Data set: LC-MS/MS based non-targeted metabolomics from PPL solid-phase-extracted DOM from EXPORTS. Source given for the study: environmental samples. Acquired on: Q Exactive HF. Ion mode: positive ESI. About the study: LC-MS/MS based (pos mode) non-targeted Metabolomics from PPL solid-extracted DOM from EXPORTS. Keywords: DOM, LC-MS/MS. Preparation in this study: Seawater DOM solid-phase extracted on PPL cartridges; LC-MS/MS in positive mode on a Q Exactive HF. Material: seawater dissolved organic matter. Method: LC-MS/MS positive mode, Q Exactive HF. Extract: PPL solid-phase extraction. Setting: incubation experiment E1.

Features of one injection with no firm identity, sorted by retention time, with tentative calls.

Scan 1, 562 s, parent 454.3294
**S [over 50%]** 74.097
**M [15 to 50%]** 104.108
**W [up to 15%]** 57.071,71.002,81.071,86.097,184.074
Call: Tentatively the lipid LPC O-14:0 (C22H48NO6P, [M+H]+). Confidence 0.60.
Assigned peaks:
- m/z 184.074 C5H15NO4P+
- m/z 104.108 C5H14NO+
- m/z 86.097 C5H12N+
- m/z 81.071 C6H9+
- m/z 74.097 C4H12N+
- m/z 57.071 C4H9+

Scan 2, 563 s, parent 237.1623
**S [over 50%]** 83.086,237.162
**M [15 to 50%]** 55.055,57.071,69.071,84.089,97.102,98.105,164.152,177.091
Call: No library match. No confident formula. Small ions: 97.102 C7H13+, 83.086 C6H11+, 69.071 C5H9+.

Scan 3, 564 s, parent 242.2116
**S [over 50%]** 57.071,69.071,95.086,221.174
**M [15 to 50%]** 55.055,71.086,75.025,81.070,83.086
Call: Composition C14H28NO2+; not identified further. Confidence 0.97.
Assigned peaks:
- m/z 95.086 C7H11+
- m/z 83.086 C6H11+
- m/z 81.070 C6H9+
- m/z 71.086 C5H11+
- m/z 69.071 C5H9+
- m/z 57.071 C4H9+
- m/z 55.055 C4H7+

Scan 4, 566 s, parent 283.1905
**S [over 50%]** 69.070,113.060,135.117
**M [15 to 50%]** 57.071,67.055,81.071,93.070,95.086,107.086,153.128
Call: Likely formula C16H26O4 ([M+H]+, ion C16H27O4+). Confidence 0.72.
Assigned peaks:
- m/z 153.128 C10H17O+
- m/z 135.117 C10H15+
- m/z 113.060 C6H9O2+
- m/z 107.086 C8H11+
- m/z 95.086 C7H11+
- m/z 93.070 C7H9+
- m/z 81.071 C6H9+
- m/z 69.070 C5H9+
- m/z 67.055 C5H7+
- m/z 57.071 C4H9+

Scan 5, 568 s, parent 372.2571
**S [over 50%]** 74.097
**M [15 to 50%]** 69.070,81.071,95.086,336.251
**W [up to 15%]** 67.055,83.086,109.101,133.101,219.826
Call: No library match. Ranked ion formulas (unconfirmed): C20H38NO3S+ 0.84. If right, neutral C20H37NO3S, [M+H]+. If C20H38NO3S+: peaks explained: 133.101 C10H13+, 109.101 C8H13+, 95.086 C7H11+, 83.086 C6H11+, 81.071 C6H9+, 74.097 C4H12N+, 69.070 C5H9+, 67.055 C5H7+.

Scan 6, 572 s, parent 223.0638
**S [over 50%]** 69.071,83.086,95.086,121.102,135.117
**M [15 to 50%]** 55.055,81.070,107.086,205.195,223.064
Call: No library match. No confident formula. Small ions: 107.086 C8H11+, 95.086 C7H11+, 83.086 C6H11+, 81.070 C6H9+, 69.071 C5H9+.

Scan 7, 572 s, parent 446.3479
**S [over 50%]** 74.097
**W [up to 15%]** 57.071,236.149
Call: Ion formula probably C24H48NO6+. Confidence 0.85.
Assigned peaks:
- m/z 74.097 C4H12N+
- m/z 57.071 C4H9+

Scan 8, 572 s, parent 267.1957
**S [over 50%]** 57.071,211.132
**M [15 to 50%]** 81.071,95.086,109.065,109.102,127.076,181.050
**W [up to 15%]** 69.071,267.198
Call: Likely formula C16H26O3 ([M+H]+, ion C16H27O3+). Confidence 0.86.
Assigned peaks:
- m/z 267.198 C16H27O3+ (precursor)
- m/z 127.076 C7H11O2+
- m/z 109.102 C8H13+
- m/z 109.065 C7H9O+
- m/z 95.086 C7H11+
- m/z 81.071 C6H9+
- m/z 69.071 C5H9+
- m/z 57.071 C4H9+

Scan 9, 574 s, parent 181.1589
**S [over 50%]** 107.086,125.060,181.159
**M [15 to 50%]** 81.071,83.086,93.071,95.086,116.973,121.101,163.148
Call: Composition C12H21O+; not identified further. Confidence 1.00.
Assigned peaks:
- m/z 181.159 C12H21O+ (precursor)
- m/z 163.148 C12H19+
- m/z 121.101 C9H13+
- m/z 107.086 C8H11+
- m/z 95.086 C7H11+
- m/z 93.071 C7H9+
- m/z 83.086 C6H11+
- m/z 81.071 C6H9+

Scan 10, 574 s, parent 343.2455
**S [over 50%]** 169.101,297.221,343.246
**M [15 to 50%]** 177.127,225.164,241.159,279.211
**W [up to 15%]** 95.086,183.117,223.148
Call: Composition C17H36NaO5+; not identified further. This ion alone may not settle the call.

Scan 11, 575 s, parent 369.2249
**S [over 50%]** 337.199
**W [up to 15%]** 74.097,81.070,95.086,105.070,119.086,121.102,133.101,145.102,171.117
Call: Ion formula probably C18H34NaO6+.

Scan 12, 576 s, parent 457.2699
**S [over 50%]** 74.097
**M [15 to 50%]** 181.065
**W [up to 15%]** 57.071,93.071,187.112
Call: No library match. Ranked ion formulas (unconfirmed): C26H37N2O5+ 0.87. If right, neutral C26H36N2O5, [M+H]+. If C26H37N2O5+: main product ions: 187.112 C13H15O+, 181.065 C13H9O+, 93.071 C7H9+, 74.097 C4H12N+, 57.071 C4H9+.

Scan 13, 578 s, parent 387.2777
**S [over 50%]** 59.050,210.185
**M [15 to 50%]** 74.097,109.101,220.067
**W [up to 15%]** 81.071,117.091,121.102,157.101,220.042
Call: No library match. No confident formula. Small ions: 121.102 C9H13+, 117.091 C6H13O2+, 109.101 C8H13+, 81.071 C6H9+, 74.097 C4H12N+.

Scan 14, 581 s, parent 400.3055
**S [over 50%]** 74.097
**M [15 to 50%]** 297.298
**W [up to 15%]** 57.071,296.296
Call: Likely formula C22H41NO5 ([M+H]+, ion C22H42NO5+). Confidence 0.70.
Assigned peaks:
- m/z 296.296 C19H38NO+
- m/z 74.097 C4H12N+
- m/z 57.071 C4H9+

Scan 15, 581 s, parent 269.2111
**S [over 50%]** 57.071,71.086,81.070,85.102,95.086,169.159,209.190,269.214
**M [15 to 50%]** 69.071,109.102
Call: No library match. No confident formula. Precursor loses C2H4O2 to 209.190. Small ions: 169.159 C11H21O+, 109.102 C8H13+, 95.086 C7H11+, 85.102 C6H13+, 81.070 C6H9+, 71.086 C5H11+, 69.071 C5H9+.

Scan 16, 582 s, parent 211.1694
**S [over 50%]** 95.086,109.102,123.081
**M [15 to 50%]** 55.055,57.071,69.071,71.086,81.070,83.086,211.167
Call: Likely formula C13H22O2 ([M+H]+, ion C13H23O2+). Confidence 0.85.
Assigned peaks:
- m/z 123.081 C8H11O+
- m/z 109.102 C8H13+
- m/z 95.086 C7H11+
- m/z 83.086 C6H11+
- m/z 81.070 C6H9+
- m/z 71.086 C5H11+
- m/z 69.071 C5H9+
- m/z 57.071 C4H9+
- m/z 55.055 C4H7+

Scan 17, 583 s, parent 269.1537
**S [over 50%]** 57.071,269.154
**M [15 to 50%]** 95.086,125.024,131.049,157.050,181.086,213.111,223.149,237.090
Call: Ion formula probably C18H21O2+. Confidence 0.81.
Assigned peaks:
- m/z 269.154 C18H21O2+ (precursor)
- m/z 223.149 C17H19+
- m/z 131.049 C9H7O+
- m/z 95.086 C7H11+
- m/z 57.071 C4H9+

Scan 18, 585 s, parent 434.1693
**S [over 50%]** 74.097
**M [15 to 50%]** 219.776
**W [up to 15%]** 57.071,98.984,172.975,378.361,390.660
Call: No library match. Ranked ion formulas (unconfirmed): C18H29ClN3O7+ 0.14. Small ions: 74.097 C4H12N+, 57.071 C4H9+.

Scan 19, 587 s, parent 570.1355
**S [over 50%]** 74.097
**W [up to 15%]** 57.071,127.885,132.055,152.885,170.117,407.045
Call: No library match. No confident formula. Small ions: 74.097 C4H12N+, 57.071 C4H9+.

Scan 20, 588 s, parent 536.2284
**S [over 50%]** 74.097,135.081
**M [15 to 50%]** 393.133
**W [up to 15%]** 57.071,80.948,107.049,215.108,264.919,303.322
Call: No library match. Ranked ion formulas (unconfirmed): C30H34NO8+ 0.75. If right, neutral C30H33NO8, [M+H]+. If C30H34NO8+: assigned ions: 215.108 C14H15O2+, 135.081 C9H11O+, 107.049 C7H7O+, 74.097 C4H12N+, 57.071 C4H9+.

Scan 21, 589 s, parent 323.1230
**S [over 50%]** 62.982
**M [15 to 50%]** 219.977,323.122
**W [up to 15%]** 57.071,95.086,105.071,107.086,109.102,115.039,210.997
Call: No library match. No confident formula. Small ions: 115.039 C5H7O3+, 109.102 C8H13+, 107.086 C8H11+, 105.071 C8H9+, 95.086 C7H11+.

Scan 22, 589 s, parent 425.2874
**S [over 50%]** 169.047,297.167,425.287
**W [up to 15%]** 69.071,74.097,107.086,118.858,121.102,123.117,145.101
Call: Likely formula C22H42O6 ([M+Na]+, ion C22H42NaO6+).

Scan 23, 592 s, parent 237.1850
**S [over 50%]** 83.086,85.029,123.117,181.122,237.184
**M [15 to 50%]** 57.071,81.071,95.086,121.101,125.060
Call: Likely formula C15H24O2 ([M+H]+, ion C15H25O2+). Confidence 0.77.
Assigned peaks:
- m/z 237.184 C15H25O2+ (precursor)
- m/z 181.122 C11H17O2+
- m/z 125.060 C7H9O2+
- m/z 123.117 C9H15+
- m/z 121.101 C9H13+
- m/z 95.086 C7H11+
- m/z 85.029 C4H5O2+
- m/z 83.086 C6H11+
- m/z 81.071 C6H9+
- m/z 57.071 C4H9+

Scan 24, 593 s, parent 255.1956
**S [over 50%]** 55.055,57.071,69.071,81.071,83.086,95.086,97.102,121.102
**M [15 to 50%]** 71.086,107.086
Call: [M+H-H2O]+ of C15H28O4; a weak lead is 14-methoxy-14-oxotetradecanoic acid, COC(=O)CCCCCCCCCCCCC(=O)O or something close to it. Confidence 0.51.
Assigned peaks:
- m/z 121.102 C9H13+
- m/z 107.086 C8H11+
- m/z 97.102 C7H13+
- m/z 95.086 C7H11+
- m/z 83.086 C6H11+
- m/z 81.071 C6H9+
- m/z 71.086 C5H11+
- m/z 69.071 C5H9+
- m/z 57.071 C4H9+
- m/z 55.055 C4H7+
Chance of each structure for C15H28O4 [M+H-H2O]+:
- 14-methoxy-14-oxotetradecanoic acid, COC(=O)CCCCCCCCCCCCC(=O)O, p=0.19
- something else, p=0.81

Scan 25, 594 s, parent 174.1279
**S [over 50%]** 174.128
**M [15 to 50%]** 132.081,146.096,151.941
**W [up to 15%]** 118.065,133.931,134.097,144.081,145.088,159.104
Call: [M+H]+ of C12H15N, probably 2,2,4-Trimethyl-1,2-dihydroquinoline, CC1=CC(C)(C)Nc2ccccc21. Confidence 0.78.
Assigned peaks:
- m/z 174.128 C12H16N+ (precursor)
- m/z 159.104 C11H13N+•
- m/z 146.096 C10H12N+
- m/z 145.088 C10H11N+•
- m/z 144.081 C10H10N+
- m/z 134.097 C9H12N+
- m/z 132.081 C9H10N+
- m/z 118.065 C8H8N+
Chance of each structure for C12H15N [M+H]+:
- 2,2,4-Trimethyl-1,2-dihydroquinoline, CC1=CC(C)(C)Nc2ccccc21, p=0.78
- something else, p=0.22

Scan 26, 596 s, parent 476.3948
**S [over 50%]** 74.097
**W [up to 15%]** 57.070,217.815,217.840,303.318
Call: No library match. Ranked ion formulas (unconfirmed): C26H54NO6+ 0.63. Small ions: 74.097 C4H12N+, 57.070 C4H9+.

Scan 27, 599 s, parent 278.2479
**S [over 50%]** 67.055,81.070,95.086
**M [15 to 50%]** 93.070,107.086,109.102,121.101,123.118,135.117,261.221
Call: Probably FA 18:3 amide, C18H31NO, as [M+H]+. Confidence 0.73.
Assigned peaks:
- m/z 135.117 C10H15+
- m/z 123.118 C9H15+
- m/z 121.101 C9H13+
- m/z 109.102 C8H13+
- m/z 107.086 C8H11+
- m/z 95.086 C7H11+
- m/z 93.070 C7H9+
- m/z 81.070 C6H9+
- m/z 67.055 C5H7+

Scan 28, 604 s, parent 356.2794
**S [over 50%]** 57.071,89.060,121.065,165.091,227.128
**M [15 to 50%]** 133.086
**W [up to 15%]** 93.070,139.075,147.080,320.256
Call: [M+NH4]+ of C20H34O4, probably CC(C)(C)CC(C)(C)c1ccc(OCCOCCOCCO)cc1. Class: Benzene and substituted derivatives. Confidence 0.73.
Assigned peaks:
- m/z 227.128 C12H19O4+ (piece *c1ccc(OCCOCCOCCO)cc1)
- m/z 165.091 C10H13O2+
- m/z 147.080 C10H11O+
- m/z 139.075 C8H11O2+
- m/z 121.065 C8H9O+
- m/z 93.070 C7H9+
- m/z 57.071 C4H9+ (piece *C(C)(C)C)
Chance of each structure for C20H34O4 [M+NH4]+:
- CC(C)(C)CC(C)(C)c1ccc(OCCOCCOCCO)cc1, p=0.73
- something else, p=0.27

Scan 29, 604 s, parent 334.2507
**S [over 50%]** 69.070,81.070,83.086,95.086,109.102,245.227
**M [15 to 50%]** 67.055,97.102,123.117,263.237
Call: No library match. No confident formula. Small ions: 123.117 C9H15+, 109.102 C8H13+, 97.102 C7H13+, 95.086 C7H11+, 83.086 C6H11+, 81.070 C6H9+, 69.070 C5H9+, 67.055 C5H7+.

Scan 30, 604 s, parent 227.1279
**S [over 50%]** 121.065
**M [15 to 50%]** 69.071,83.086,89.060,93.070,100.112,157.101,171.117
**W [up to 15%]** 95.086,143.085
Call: [M+H]+ of C12H18O4; best candidate, uncertain: 2-[2-(2-phenoxyethoxy)ethoxy]ethanol, OCCOCCOCCOc1ccccc1. Confidence 0.59.
Assigned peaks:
- m/z 143.085 C11H11+
- m/z 121.065 C8H9O+
- m/z 95.086 C7H11+
- m/z 93.070 C7H9+
- m/z 89.060 C4H9O2+
- m/z 83.086 C6H11+
- m/z 69.071 C5H9+
Chance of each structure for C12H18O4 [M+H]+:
- 2-[2-(2-phenoxyethoxy)ethoxy]ethanol, OCCOCCOCCOc1ccccc1, p=0.59
- something else, p=0.41

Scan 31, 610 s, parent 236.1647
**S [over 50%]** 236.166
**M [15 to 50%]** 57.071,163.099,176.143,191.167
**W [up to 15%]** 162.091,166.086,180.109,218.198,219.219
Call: Ion formula probably C14H22NO2+. This scan alone may not settle the call. Confidence 0.83.
Assigned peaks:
- m/z 236.166 C14H22NO2+ (precursor)
- m/z 191.167 C13H21N+•
- m/z 176.143 C12H18N+
- m/z 166.086 C9H12NO2+
- m/z 163.099 C10H13NO+•
- m/z 162.091 C10H12NO+
- m/z 57.071 C4H9+

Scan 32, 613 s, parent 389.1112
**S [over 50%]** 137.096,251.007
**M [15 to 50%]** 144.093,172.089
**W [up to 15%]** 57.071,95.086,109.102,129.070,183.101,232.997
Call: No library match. No confident formula. Small ions: 137.096 C9H13O+, 129.070 C10H9+, 109.102 C8H13+, 95.086 C7H11+.

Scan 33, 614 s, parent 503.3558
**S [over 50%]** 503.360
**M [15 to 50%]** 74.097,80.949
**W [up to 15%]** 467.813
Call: Composition C25H52NaO8+; not identified further. This ion alone may not settle the call.

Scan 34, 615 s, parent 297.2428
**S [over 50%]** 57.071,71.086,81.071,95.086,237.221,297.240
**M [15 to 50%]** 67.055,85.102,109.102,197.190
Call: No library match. No confident formula. Precursor loses C2H4O2 to 237.221. Small ions: 109.102 C8H13+, 95.086 C7H11+, 85.102 C6H13+, 81.071 C6H9+, 71.086 C5H11+, 67.055 C5H7+.
